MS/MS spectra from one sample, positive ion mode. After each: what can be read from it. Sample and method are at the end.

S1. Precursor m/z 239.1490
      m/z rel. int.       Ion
   59.050      15.0  C3H7O+
   73.029      21.7 C3H5O2+
   81.070      12.0   C6H9+
   89.060     100.0 C4H9O2+
   90.977      12.6
   95.086      15.4  C7H11+
  100.112      25.5
  105.034      27.0  C7H5O+
  109.102      10.0  C8H13+
  123.081      11.7 C8H11O+
  126.128       8.9
  133.086      43.4 C6H13O3+
  163.075      35.4
  167.155      14.4
  177.112       9.0 C8H17O4+
  195.124      15.5 C8H19O5+
  205.123      15.7
  220.146      16.3
Assignment: [M+H]+ of C10H22O6; probably pentaethylene glycol, OCCOCCOCCOCCOCCO or a near isomer. Likely class: Organooxygen compounds. Retention time: 4.4 min.
Structure candidates for C10H22O6 [M+H]+, most likely first: 0.33 pentaethylene glycol, OCCOCCOCCOCCOCCO; 0.67 other

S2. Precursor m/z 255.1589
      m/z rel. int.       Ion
   57.070       7.2   C4H9+
   69.070       7.5   C5H9+
   83.086      10.9  C6H11+
   87.044      21.1 C4H7O2+
   89.060      41.8
   95.085       6.7  C7H11+
   97.101       8.2  C7H13+
  109.101       6.7  C8H13+
  120.987       6.8
  121.101      10.7  C9H13+
  133.086      31.8
  137.096      13.3 C9H13O+
  159.117       8.6 C12H15+
  167.086     100.0 C13H11+
  168.089       8.5
  186.912      12.6
  197.118       8.0 C11H17O3+
  239.149      22.1
Assignment: Ion C14H23O4+, likely [M+H]+ of C14H22O4; structure open. A better scan would help confirm this. Retention time: 4.4 min.

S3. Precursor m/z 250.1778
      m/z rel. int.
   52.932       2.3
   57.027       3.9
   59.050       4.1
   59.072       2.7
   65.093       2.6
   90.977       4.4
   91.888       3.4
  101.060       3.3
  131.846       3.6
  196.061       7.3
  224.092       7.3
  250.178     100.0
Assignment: Composition C13H25NNaO2+; not identified further. Another ion of the same compound would help confirm this. Retention time: 4.4 min.

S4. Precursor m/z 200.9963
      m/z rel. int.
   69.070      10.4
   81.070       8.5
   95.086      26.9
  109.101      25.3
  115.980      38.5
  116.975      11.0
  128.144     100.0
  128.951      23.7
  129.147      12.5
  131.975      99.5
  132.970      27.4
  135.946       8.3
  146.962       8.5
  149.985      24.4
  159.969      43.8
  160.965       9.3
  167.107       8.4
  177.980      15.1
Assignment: Likely inorganic or metal-containing ion. Retention time: 4.5 min.

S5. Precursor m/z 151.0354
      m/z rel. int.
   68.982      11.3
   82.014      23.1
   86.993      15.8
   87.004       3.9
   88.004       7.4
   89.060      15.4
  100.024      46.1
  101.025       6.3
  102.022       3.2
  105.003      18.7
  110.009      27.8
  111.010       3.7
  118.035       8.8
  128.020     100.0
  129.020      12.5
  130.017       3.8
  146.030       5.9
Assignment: Reads as magnesium adduct ion (MgC5H7N2O2+). Retention time: 4.5 min.

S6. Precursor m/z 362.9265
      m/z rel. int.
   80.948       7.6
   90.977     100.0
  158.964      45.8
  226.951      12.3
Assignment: Reads as salt cluster ion (C5H5O10Na6+). Retention time: 4.5 min.

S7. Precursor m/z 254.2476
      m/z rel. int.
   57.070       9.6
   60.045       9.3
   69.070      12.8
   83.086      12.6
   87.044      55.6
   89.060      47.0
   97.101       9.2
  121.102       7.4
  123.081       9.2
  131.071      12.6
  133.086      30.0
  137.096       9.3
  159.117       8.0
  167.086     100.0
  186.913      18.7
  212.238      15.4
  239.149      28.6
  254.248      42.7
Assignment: Ion formula probably C16H32NO+. A better scan would help confirm this. Some main peaks are unassigned, so the spectrum may be mixed. Retention time: 4.5 min.

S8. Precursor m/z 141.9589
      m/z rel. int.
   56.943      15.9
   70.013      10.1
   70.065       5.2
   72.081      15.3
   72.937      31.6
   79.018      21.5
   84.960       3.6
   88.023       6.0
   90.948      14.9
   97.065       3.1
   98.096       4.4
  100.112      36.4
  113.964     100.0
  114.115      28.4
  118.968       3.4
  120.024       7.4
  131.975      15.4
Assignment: Likely inorganic or metal-containing ion. Retention time: 4.5 min.

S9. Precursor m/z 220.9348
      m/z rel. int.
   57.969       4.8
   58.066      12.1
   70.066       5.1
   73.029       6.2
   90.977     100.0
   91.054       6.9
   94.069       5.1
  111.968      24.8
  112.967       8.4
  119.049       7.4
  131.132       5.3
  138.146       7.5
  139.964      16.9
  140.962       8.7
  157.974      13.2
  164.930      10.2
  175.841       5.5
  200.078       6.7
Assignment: Likely inorganic or metal-containing ion. Retention time: 4.5 min.

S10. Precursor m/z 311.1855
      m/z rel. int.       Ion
   57.070      15.5   C4H9+
   90.977      11.5
  107.967       4.9
  111.044       5.5 C6H7O2+
  151.075       4.2 C9H11O2+
  153.055      10.1 C8H9O3+
  164.921       8.3
  181.050       6.0 C9H9O4+
  181.122       4.0 C11H17O2+
  209.117     100.0 C12H17O3+
  210.121      12.6
  237.112      81.7 C13H17O4+
  238.116      10.0
  254.871       4.8
  255.122      12.5 C13H19O5+
  282.866       4.1
  293.174       5.6 C17H25O4+
  311.184       4.9 C17H27O5+ precursor
Assignment: Ion C17H27O5+, likely [M+H]+ of C17H26O5; structure open. Retention time: 4.5 min.

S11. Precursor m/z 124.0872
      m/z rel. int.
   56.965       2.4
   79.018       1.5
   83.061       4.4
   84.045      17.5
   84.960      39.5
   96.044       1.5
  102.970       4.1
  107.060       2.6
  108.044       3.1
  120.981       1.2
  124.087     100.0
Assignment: Ion formula probably C6H10N3+. This spectrum alone may not be enough to confirm it. Retention time: 4.5 min.

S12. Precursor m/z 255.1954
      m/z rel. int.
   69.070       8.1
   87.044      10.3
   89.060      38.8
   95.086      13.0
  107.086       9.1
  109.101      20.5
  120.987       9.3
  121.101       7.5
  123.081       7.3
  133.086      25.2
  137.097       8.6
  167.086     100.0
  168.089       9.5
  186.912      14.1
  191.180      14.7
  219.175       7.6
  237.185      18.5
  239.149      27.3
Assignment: Ion C15H27O3+, likely [M+H]+ of C15H26O3; structure open. Some main peaks are unassigned, so the spectrum may be mixed. Retention time: 4.6 min.

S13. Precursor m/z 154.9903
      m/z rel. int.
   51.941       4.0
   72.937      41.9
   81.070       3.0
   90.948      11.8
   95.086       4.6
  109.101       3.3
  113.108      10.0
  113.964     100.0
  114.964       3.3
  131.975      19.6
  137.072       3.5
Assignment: Likely inorganic or metal-containing ion. Retention time: 4.6 min.

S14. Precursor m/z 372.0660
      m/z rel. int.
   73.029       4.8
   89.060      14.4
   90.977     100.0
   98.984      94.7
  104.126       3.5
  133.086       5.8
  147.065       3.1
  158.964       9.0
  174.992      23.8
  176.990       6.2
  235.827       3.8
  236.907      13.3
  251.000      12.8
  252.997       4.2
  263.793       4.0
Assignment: Likely inorganic or metal-containing ion. Retention time: 4.6 min.

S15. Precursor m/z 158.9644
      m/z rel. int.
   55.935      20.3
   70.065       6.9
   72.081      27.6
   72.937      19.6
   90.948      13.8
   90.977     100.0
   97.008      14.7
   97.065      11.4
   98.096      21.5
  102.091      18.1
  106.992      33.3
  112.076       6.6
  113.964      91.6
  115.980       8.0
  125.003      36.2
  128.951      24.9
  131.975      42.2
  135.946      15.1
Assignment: Likely inorganic or metal-containing ion. A better scan would help confirm this. Retention time: 4.6 min.

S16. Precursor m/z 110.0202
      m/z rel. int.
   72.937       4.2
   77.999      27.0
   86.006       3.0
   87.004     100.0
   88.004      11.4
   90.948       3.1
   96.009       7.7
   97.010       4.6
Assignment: Reads as magnesium adduct ion (MgC2H4N3O+). A better scan would help confirm this. Retention time: 4.6 min.

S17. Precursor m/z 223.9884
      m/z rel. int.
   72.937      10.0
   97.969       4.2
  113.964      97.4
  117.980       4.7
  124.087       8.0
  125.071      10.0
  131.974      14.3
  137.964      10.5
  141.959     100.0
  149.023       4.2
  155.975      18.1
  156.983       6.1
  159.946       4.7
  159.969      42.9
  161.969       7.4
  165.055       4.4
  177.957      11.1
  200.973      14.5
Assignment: Likely inorganic or metal-containing ion. Retention time: 4.7 min.

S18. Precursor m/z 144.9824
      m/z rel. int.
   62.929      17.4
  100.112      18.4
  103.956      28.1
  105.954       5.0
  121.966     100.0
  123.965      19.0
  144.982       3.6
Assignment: Likely inorganic or metal-containing ion. Retention time: 4.7 min.

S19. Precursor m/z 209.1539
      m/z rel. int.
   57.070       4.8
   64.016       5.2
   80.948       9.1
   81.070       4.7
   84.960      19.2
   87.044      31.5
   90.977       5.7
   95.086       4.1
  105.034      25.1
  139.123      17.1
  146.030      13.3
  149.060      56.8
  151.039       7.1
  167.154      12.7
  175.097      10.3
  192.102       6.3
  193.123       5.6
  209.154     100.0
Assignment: Ion formula probably C13H21O2+. A better scan would help confirm this. Retention time: 4.7 min.

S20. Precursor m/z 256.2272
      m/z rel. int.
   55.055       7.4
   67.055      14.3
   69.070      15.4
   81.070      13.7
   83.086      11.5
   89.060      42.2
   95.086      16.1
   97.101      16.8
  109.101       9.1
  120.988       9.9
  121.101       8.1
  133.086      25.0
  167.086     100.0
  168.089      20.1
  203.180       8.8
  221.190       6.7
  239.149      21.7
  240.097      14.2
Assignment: Ion formula probably C15H30NO2+. Some main peaks are unassigned, so the spectrum may be mixed. Retention time: 4.7 min.

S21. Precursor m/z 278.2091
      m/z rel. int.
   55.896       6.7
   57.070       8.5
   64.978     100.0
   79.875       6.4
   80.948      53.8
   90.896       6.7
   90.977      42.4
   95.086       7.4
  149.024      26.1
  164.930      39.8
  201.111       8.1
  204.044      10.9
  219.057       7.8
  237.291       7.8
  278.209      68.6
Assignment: Composition C15H29NNaO2+; not identified further. Another ion of the same compound would help confirm this. Some main peaks are unassigned, so the spectrum may be mixed. Retention time: 4.7 min.

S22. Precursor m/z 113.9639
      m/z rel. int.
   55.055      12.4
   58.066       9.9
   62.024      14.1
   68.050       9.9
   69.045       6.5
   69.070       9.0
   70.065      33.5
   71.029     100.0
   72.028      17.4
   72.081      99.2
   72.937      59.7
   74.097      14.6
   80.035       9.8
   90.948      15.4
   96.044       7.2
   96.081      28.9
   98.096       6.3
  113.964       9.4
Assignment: Unassigned. Retention time: 4.8 min.

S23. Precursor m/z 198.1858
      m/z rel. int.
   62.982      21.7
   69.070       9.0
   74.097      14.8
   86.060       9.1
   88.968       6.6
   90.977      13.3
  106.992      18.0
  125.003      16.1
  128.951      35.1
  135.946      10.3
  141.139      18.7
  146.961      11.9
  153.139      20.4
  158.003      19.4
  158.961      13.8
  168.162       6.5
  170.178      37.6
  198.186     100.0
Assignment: Ion formula probably C12H24NO+. This spectrum alone may not be enough to confirm it. Some main peaks are unassigned, so the spectrum may be mixed. Retention time: 4.8 min.

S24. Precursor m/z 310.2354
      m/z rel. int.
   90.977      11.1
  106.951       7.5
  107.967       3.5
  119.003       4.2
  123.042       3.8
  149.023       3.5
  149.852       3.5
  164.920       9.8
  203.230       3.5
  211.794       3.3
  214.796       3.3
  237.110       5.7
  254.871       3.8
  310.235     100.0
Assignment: Composition C16H33NNaO3+; not identified further. Another ion of the same compound would help confirm this. Retention time: 4.8 min.

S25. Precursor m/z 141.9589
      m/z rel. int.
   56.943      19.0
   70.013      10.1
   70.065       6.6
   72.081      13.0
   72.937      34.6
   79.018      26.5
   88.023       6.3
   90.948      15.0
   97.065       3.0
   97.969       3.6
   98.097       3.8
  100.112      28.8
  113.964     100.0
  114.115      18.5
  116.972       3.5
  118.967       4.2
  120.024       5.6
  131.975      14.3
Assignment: Reads as iron adduct ion (FeC3H4NO2+). A better scan would help confirm this. Retention time: 4.8 min.

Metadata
Acquired on: Q Exactive
Study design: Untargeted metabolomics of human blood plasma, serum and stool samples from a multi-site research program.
Run type: blank
Project: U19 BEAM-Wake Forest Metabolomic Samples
Keywords: Serum, Plasma, Fecal
